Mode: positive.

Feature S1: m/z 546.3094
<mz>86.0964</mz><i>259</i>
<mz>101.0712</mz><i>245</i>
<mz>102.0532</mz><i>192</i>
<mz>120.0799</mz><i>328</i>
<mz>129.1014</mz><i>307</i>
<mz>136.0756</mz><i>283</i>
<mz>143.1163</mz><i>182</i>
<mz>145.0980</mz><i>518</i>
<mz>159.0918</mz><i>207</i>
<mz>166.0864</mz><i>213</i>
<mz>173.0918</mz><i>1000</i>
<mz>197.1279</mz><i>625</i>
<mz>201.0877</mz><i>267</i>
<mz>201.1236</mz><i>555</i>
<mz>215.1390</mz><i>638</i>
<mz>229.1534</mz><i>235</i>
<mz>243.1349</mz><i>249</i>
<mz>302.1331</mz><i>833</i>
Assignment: By mass alone: 173.0918 C7H13N2O3+, 166.0864 C9H12NO2+, 159.0918 C10H11N2+, 136.0756 C8H10NO+, 120.0799 C8H10N+, 101.0712 C4H9N2O+, 86.0964 C5H12N+. Possible markers: 159.0918 (tryptophan immonium), 136.0756 (tyrosine immonium), 120.0799 (phenylalanine immonium). Retention 206 s.

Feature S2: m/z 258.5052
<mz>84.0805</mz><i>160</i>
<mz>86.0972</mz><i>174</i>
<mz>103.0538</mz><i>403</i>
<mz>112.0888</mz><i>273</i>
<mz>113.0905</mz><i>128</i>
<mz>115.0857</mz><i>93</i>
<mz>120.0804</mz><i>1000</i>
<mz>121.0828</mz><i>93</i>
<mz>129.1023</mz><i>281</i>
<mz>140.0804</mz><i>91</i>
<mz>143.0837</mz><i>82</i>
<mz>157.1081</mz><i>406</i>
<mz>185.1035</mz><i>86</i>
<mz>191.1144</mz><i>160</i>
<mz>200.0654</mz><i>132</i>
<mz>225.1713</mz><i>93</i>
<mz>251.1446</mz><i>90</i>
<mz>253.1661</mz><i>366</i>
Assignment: No annotation. Retention 206 s.

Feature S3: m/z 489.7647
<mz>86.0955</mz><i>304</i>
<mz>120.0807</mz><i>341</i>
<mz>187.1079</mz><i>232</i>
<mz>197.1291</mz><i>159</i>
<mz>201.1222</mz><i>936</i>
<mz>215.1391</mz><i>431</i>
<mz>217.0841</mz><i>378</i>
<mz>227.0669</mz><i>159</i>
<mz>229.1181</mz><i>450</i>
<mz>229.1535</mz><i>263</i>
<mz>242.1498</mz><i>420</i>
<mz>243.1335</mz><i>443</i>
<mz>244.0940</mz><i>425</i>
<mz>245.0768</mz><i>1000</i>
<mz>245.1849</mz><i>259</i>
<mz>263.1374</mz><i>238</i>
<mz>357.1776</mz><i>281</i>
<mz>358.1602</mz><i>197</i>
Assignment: By mass alone: 120.0807 C8H10N+. Possible markers: 120.0807 (phenylalanine immonium). Retention 206 s.

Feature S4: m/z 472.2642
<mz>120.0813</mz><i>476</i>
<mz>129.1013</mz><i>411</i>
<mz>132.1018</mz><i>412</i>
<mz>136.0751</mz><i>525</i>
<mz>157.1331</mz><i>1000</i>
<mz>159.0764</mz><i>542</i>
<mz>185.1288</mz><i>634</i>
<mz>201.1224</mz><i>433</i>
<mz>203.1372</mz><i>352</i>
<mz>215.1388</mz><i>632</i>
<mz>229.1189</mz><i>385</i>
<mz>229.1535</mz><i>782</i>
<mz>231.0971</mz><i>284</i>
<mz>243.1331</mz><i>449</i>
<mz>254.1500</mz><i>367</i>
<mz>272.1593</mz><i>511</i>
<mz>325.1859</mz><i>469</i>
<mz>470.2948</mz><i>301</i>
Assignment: By mass alone: 159.0764 C6H11N2O3+, 157.1331 C8H17N2O+, 132.1018 C6H14NO2+, 120.0813 C8H10N+. Possible markers: 120.0813 (phenylalanine immonium). Ranked ion formulas (unconfirmed): C22H38N3O8+ 0.37. Retention 207 s.

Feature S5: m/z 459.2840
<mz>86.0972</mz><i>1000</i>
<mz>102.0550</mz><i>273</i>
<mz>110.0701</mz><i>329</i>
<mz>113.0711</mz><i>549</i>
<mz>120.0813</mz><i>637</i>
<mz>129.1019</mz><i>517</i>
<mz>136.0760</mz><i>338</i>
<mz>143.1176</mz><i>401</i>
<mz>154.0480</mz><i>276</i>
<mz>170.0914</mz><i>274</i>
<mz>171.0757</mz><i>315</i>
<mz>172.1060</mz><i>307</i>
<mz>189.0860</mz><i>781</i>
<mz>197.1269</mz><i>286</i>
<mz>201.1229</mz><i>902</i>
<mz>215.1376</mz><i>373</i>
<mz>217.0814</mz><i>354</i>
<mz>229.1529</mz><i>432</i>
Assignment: By mass alone: 171.0757 C7H11N2O3+, 170.0914 C7H12N3O2+, 143.1176 C7H15N2O+, 136.0760 C8H10NO+, 129.1019 C6H13N2O+, 113.0711 C5H9N2O+, 102.0550 C4H8NO2+. Possible markers: 136.0760 (tyrosine immonium). Retention 207 s.

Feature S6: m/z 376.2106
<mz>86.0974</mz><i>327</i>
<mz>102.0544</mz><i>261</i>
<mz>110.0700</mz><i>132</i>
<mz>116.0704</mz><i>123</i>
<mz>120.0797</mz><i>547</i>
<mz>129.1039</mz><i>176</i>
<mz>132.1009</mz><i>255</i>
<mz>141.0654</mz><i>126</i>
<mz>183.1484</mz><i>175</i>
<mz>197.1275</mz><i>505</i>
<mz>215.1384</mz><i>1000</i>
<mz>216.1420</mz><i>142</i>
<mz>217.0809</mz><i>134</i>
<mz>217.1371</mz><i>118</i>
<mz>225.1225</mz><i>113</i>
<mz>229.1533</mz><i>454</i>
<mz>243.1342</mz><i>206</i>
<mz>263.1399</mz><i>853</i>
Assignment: By mass alone: 141.0654 C6H9N2O2+, 116.0704 C5H10NO2+, 102.0544 C4H8NO2+. Retention 208 s.

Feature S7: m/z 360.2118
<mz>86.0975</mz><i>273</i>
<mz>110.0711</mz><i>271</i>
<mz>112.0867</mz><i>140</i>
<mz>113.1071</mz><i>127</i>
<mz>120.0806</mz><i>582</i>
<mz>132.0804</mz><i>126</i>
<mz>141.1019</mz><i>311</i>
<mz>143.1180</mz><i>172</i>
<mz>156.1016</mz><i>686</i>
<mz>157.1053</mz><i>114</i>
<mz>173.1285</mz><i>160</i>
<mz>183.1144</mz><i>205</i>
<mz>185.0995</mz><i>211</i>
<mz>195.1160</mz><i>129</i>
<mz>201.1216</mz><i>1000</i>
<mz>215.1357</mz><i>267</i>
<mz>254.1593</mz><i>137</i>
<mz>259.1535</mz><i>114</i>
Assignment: Tentative composition C16H30N3O6+. This scan alone may not settle the call. Confidence 0.79. Retention 208 s.
Peak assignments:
  m/z 259.1535 C13H23O5+
  m/z 254.1593 C10H24NO6+
  m/z 195.1160 C15H15+
  m/z 173.1285 C8H17N2O2+
  m/z 156.1016 C8H14NO2+
  m/z 143.1180 C7H15N2O+
  m/z 141.1019 C7H13N2O+
  m/z 132.0804 C9H10N+
  m/z 120.0806 C8H10N+
  m/z 113.1071 C6H13N2+
  m/z 112.0867 C5H10N3+
  m/z 110.0711 C5H8N3+
Ranked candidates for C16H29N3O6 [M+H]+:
  Asp-Ile-Ile, CCC(C)C(NC(=O)C(NC(=O)C(N)CC(=O)O)C(C)CC)C(=O)O 13%
  Asp-Ile-Leu, CCC(C)C(NC(=O)C(N)CC(=O)O)C(=O)NC(CC(C)C)C(=O)O 9%
  Asp-Leu-Leu, CC(C)CC(NC(=O)C(CC(C)C)NC(=O)C(N)CC(=O)O)C(=O)O 6%
  Asp-Leu-Ile, CCC(C)C(NC(=O)C(CC(C)C)NC(=O)C(N)CC(=O)O)C(=O)O 6%
  Leu-Asp-Leu, CC(C)CC(N)C(=O)NC(CC(=O)O)C(=O)NC(CC(C)C)C(=O)O 4%
  other 62%

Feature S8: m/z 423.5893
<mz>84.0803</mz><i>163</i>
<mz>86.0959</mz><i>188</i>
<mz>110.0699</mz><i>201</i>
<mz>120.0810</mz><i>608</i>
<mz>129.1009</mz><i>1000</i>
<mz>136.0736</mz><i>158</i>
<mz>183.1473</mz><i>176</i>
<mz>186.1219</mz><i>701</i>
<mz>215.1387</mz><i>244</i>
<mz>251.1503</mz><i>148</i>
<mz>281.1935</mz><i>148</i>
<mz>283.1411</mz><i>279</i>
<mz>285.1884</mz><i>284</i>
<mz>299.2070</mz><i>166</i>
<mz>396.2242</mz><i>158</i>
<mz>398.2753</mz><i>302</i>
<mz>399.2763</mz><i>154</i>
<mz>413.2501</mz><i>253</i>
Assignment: By mass alone: 120.0810 C8H10N+, 86.0959 C5H12N+, 84.0803 C5H10N+. Possible markers: 120.0810 (phenylalanine immonium), 86.0959 (leucine or isoleucine immonium), 84.0803 (lysine or pipecolate immonium). Retention 208 s.

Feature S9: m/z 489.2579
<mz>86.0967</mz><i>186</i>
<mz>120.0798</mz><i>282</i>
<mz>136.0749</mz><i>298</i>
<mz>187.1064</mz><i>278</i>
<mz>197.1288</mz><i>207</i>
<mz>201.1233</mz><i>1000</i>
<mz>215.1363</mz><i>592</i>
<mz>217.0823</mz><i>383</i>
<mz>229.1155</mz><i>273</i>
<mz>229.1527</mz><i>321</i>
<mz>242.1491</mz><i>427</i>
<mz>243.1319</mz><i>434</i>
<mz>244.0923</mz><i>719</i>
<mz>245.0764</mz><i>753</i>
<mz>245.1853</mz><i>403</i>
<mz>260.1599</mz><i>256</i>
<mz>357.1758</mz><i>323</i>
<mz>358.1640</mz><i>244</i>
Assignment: By mass alone: 86.0967 C5H12N+. Possible markers: 86.0967 (leucine or isoleucine immonium). Retention 208 s.

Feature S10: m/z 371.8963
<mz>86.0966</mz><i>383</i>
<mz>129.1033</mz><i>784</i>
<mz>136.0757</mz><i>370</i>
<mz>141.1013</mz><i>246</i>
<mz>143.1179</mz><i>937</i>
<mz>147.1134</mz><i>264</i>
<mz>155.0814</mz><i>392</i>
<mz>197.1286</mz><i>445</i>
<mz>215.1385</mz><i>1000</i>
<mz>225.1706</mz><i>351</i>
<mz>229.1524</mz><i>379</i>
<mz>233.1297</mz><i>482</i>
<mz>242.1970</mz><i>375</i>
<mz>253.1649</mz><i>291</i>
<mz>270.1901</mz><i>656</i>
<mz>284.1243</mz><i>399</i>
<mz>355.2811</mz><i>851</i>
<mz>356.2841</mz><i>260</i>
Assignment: By mass alone: 155.0814 C7H11N2O2+, 143.1179 C7H15N2O+, 136.0757 C8H10NO+, 86.0966 C5H12N+. Possible markers: 136.0757 (tyrosine immonium), 86.0966 (leucine or isoleucine immonium). Retention 209 s.

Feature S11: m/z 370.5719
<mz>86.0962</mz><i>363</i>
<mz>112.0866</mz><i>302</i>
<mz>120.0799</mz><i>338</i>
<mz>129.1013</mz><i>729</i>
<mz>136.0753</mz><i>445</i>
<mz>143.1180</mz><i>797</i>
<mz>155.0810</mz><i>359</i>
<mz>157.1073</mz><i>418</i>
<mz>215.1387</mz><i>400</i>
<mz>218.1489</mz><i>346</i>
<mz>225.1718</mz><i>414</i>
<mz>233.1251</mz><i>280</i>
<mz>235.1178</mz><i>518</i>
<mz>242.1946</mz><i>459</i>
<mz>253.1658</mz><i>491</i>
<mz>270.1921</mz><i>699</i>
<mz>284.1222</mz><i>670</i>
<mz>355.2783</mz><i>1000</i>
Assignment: By mass alone: 155.0810 C7H11N2O2+, 143.1180 C7H15N2O+, 136.0753 C8H10NO+, 120.0799 C8H10N+, 112.0866 C5H10N3+, 86.0962 C5H12N+. Possible markers: 136.0753 (tyrosine immonium), 120.0799 (phenylalanine immonium), 86.0962 (leucine or isoleucine immonium). Retention 209 s.

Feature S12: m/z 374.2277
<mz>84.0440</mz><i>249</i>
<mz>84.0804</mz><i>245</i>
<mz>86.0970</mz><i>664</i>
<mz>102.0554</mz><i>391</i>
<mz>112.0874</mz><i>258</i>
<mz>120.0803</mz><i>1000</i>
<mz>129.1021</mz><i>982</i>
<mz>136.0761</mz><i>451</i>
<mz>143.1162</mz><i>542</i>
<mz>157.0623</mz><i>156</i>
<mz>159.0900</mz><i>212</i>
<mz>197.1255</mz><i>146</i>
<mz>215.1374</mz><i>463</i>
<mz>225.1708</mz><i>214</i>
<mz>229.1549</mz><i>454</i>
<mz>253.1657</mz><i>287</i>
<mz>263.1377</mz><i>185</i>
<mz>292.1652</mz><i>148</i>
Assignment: C17H32N3O6+; most likely C17H31N3O6 as [M+H]+. No structure assigned. This scan alone may not settle the call. Confidence 0.89. Retention 210 s.
Peak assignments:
  m/z 292.1652 C15H22N3O3+ (C2H10O3 lost)
  m/z 263.1377 C14H19N2O3+
  m/z 253.1657 C14H23NO3+•
  m/z 229.1549 C11H21N2O3+
  m/z 157.0623 C9H7N3+•
  m/z 136.0761 C8H10NO+
  m/z 129.1021 C6H13N2O+
  m/z 120.0803 C8H10N+
  m/z 112.0874 C5H10N3+
  m/z 102.0554 C4H8NO2+
  m/z 86.0970 C5H12N+
  m/z 84.0804 C5H10N+
  m/z 84.0440 C4H6NO+

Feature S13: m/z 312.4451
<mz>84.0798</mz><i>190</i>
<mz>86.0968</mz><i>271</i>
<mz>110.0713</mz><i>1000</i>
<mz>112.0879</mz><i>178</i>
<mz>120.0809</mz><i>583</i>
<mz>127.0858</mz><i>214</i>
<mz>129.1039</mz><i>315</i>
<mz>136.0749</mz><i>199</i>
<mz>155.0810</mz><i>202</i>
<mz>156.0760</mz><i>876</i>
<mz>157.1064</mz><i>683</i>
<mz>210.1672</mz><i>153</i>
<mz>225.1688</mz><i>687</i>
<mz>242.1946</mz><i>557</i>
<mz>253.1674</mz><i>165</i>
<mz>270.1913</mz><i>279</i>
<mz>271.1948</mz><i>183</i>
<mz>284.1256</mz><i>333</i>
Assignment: By mass alone: 110.0713 C5H8N3+, 86.0968 C5H12N+. Possible markers: 110.0713 (histidine immonium), 86.0968 (leucine or isoleucine immonium). Retention 210 s.

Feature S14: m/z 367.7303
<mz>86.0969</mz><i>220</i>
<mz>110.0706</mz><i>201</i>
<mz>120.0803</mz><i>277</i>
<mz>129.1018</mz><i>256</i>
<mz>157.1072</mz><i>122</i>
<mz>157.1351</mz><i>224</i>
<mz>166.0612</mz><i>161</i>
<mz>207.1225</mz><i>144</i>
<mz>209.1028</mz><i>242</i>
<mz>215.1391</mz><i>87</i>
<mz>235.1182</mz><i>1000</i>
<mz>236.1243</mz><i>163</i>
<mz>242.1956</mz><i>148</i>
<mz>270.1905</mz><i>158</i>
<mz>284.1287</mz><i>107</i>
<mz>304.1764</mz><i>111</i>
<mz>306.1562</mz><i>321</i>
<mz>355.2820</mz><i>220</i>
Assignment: By mass alone: 129.1018 C6H13N2O+, 120.0803 C8H10N+, 110.0706 C5H8N3+, 86.0969 C5H12N+. Possible markers: 120.0803 (phenylalanine immonium), 110.0706 (histidine immonium), 86.0969 (leucine or isoleucine immonium). Retention 210 s.

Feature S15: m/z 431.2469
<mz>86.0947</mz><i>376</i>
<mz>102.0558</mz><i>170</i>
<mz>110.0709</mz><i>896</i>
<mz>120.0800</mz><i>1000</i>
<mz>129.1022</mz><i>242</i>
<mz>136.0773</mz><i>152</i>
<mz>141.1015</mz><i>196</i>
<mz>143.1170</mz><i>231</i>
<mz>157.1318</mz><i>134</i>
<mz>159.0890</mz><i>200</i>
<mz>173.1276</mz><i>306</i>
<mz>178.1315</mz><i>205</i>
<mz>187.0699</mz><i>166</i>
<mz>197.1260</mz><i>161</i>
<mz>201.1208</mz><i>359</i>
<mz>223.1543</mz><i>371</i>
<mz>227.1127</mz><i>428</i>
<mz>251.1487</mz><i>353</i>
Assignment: By mass alone: 129.1022 C6H13N2O+, 120.0800 C8H10N+, 110.0709 C5H8N3+. Possible markers: 120.0800 (phenylalanine immonium), 110.0709 (histidine immonium). Retention 211 s.

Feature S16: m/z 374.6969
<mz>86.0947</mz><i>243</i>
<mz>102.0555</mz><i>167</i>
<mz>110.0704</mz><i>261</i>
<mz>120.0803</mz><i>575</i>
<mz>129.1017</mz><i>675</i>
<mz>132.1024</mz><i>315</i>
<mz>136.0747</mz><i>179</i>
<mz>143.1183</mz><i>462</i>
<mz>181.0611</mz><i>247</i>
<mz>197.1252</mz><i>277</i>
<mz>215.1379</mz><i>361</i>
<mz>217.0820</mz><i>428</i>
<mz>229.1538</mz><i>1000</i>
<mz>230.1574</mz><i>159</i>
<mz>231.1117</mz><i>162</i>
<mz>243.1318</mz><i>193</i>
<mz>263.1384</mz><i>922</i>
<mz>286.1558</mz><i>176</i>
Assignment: By mass alone: 143.1183 C7H15N2O+, 120.0803 C8H10N+, 110.0704 C5H8N3+, 102.0555 C4H8NO2+. Possible markers: 120.0803 (phenylalanine immonium), 110.0704 (histidine immonium). Retention 211 s.

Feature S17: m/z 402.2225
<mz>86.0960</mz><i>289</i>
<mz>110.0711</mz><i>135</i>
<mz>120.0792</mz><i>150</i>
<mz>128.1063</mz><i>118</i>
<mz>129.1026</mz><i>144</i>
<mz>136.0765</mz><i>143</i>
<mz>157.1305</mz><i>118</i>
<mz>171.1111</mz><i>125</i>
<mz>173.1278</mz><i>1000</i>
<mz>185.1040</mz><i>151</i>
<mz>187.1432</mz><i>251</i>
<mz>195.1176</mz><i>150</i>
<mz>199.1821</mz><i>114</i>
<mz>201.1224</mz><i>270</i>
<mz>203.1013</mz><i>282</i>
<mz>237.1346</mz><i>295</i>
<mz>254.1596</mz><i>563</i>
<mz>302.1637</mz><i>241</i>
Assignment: Tentative composition C18H32N3O7+. This scan alone may not settle the call. Confidence 0.75. Retention 211 s.
Peak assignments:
  m/z 254.1596 C10H24NO6+
  m/z 237.1346 C13H19NO3+•
  m/z 203.1013 C8H15N2O4+
  m/z 201.1224 C9H17N2O3+
  m/z 187.1432 C9H19N2O2+
  m/z 173.1278 C8H17N2O2+
  m/z 129.1026 C6H13N2O+
  m/z 128.1063 C7H14NO+
  m/z 110.0711 C5H8N3+
  m/z 86.0960 C5H12N+

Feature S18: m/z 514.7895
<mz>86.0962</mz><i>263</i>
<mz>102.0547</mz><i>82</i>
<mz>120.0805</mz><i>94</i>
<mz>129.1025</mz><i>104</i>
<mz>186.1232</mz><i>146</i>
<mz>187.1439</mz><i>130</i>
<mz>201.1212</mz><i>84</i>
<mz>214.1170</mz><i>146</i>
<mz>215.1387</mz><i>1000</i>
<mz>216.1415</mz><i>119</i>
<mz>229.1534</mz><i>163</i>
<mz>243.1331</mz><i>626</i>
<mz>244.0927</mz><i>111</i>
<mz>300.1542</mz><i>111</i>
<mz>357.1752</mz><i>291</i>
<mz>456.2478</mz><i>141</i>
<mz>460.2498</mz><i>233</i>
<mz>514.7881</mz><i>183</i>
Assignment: By mass alone: 129.1025 C6H13N2O+, 120.0805 C8H10N+, 102.0547 C4H8NO2+, 86.0962 C5H12N+. Possible markers: 86.0962 (leucine or isoleucine immonium). Retention 212 s.

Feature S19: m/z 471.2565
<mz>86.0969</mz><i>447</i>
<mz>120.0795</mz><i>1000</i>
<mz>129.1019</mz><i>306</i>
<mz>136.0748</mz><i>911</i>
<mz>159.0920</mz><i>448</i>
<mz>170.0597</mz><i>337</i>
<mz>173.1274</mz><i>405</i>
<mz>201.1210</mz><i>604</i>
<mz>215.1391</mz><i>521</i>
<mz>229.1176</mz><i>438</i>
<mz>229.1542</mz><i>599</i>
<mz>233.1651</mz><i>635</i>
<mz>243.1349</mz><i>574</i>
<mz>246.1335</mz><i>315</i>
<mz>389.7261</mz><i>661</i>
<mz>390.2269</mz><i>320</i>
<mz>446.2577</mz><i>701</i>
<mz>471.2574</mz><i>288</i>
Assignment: By mass alone: 159.0920 C10H11N2+, 129.1019 C6H13N2O+, 86.0969 C5H12N+. Possible markers: 159.0920 (tryptophan immonium), 86.0969 (leucine or isoleucine immonium). Retention 212 s.

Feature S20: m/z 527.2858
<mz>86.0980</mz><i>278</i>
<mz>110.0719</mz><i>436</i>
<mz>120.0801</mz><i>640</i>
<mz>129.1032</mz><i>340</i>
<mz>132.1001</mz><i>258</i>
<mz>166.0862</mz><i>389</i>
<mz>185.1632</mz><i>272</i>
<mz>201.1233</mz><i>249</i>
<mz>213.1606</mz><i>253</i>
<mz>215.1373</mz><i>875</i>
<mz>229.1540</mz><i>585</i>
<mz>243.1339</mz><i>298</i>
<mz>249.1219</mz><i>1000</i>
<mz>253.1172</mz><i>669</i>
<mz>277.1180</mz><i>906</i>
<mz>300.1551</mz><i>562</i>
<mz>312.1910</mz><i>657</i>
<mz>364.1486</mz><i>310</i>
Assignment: By mass alone: 120.0801 C8H10N+. Possible markers: 120.0801 (phenylalanine immonium). Retention 212 s.

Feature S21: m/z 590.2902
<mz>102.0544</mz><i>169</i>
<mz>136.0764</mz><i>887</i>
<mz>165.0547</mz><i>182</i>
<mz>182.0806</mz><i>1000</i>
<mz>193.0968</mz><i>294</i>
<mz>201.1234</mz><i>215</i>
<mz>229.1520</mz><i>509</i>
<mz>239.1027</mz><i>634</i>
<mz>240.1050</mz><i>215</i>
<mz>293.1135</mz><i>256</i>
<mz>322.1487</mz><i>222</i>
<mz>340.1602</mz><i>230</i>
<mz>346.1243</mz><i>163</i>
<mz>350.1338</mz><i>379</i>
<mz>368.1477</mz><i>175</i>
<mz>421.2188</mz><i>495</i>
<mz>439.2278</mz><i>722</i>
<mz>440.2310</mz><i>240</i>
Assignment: By mass alone: 102.0544 C4H8NO2+. Retention 212 s.

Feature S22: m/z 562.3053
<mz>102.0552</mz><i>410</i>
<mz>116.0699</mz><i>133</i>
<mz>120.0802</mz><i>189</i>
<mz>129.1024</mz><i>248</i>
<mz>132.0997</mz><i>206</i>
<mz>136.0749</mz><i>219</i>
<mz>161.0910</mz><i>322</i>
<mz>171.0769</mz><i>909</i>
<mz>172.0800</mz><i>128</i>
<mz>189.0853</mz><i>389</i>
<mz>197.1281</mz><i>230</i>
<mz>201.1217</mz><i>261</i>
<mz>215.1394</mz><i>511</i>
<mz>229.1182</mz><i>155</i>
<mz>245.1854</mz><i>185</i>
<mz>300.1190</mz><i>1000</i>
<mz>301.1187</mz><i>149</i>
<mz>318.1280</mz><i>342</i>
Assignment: C24H44N5O10+; most likely C24H43N5O10 as [M+H]+. No structure assigned. Confidence 0.71. Retention 213 s.
Peak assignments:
  m/z 318.1280 C12H20N3O7+
  m/z 301.1187 C16H17N2O4+
  m/z 300.1190 C12H18N3O6+
  m/z 245.1854 C12H25N2O3+
  m/z 229.1182 C10H17N2O4+
  m/z 215.1394 C10H19N2O3+
  m/z 197.1281 C10H17N2O2+
  m/z 171.0769 C7H11N2O3+
  m/z 161.0910 C6H13N2O3+
  m/z 136.0749 C8H10NO+
  m/z 129.1024 C6H13N2O+
  m/z 120.0802 C8H10N+
  m/z 116.0699 C5H10NO2+
  m/z 102.0552 C4H8NO2+

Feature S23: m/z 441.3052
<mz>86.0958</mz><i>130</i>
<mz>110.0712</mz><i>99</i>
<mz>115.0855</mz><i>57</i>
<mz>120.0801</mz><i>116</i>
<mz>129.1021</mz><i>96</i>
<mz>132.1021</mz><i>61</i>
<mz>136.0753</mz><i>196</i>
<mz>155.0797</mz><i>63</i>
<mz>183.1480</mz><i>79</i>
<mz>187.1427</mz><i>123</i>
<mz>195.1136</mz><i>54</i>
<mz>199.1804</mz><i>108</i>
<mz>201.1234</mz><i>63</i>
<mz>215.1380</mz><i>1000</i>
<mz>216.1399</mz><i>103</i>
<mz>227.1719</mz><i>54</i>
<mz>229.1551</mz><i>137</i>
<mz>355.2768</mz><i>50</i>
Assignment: Tentative composition C22H41N4O5+. This scan alone may not settle the call. Confidence 0.71. Retention 213 s.
Peak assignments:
  m/z 229.1551 C11H21N2O3+
  m/z 215.1380 C10H19N2O3+
  m/z 201.1234 C9H17N2O3+
  m/z 199.1804 C11H23N2O+
  m/z 183.1480 C10H19N2O+
  m/z 136.0753 C8H10NO+
  m/z 132.1021 C6H14NO2+
  m/z 129.1021 C6H13N2O+
  m/z 120.0801 C8H10N+
  m/z 115.0855 C5H11N2O+
  m/z 110.0712 C5H8N3+
  m/z 86.0958 C5H12N+

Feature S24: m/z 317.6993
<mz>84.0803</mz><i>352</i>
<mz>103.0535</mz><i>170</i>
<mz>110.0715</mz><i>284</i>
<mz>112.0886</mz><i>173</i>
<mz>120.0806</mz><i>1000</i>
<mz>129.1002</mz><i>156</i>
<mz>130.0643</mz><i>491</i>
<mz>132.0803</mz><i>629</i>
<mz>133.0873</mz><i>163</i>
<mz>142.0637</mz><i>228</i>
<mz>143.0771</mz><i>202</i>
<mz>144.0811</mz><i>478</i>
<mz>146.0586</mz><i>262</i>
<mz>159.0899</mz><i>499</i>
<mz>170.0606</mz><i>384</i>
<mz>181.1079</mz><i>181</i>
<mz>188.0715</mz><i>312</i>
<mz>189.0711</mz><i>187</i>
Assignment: By mass alone: 103.0535 C8H7+, 84.0803 C5H10N+. Possible markers: 84.0803 (lysine or pipecolate immonium). Retention 214 s.

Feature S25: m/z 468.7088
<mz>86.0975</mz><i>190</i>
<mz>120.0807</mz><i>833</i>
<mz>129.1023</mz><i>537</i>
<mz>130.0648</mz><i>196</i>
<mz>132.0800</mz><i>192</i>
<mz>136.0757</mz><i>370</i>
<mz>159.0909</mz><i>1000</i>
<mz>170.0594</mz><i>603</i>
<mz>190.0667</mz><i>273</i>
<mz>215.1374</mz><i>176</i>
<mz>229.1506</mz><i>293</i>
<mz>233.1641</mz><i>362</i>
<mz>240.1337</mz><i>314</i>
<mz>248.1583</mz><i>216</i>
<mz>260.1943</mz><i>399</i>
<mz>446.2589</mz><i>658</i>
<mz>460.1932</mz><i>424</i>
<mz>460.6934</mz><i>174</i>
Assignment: By mass alone: 159.0909 C10H11N2+, 136.0757 C8H10NO+, 132.0800 C9H10N+, 130.0648 C9H8N+, 129.1023 C6H13N2O+, 120.0807 C8H10N+. Possible markers: 159.0909 (tryptophan immonium), 136.0757 (tyrosine immonium), 130.0648 (indole methylene). Retention 214 s.

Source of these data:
Sample origin: Homo sapiens
Acquired on: maXis
Preparation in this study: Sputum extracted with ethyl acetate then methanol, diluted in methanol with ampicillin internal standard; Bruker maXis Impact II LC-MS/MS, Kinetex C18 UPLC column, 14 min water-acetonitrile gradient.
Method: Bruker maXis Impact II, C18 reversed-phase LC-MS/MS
Material: sputum
Clinical group: cystic fibrosis
Extract: ethyl acetate and methanol
Dataset: Longitudinal CF Sputum Samples
